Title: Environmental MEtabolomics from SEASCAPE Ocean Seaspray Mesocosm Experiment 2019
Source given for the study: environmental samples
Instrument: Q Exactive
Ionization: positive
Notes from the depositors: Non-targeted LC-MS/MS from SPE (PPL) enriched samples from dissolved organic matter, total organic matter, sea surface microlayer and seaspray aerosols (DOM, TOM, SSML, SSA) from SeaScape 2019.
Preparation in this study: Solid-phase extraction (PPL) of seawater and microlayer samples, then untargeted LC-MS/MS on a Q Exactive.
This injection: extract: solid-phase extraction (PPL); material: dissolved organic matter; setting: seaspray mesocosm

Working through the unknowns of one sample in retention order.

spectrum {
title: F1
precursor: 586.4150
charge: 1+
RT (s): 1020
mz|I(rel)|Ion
59.0491|3.0|
73.0645|92.1|C4H9O+
87.0437|12.2|C4H7O2+
145.0857|100.0|C7H13O3+
}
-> Ion C28H60NO11+, likely [M+NH4]+ of C28H56O11; structure open.

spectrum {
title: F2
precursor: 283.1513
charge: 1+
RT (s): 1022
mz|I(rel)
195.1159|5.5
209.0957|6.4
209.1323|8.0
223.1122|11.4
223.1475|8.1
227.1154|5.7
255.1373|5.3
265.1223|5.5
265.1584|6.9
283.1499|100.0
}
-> Likely calcium adduct ion: CaC13H27N2S+.

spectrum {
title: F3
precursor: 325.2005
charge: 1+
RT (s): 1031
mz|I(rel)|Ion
57.0696|55.4|C4H9+
135.0432|51.3|C8H7O2+
153.0546|100.0|C8H9O3+
165.0905|53.6|C10H13O2+
167.0703|70.1|C9H11O3+
209.1160|46.1|C12H17O3+
209.1325|42.9|C16H17+
251.1411|51.8|
265.1224|68.6|
265.1569|51.4|
}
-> Ion C18H29O5+, likely [M+H]+ of C18H28O5; structure open.
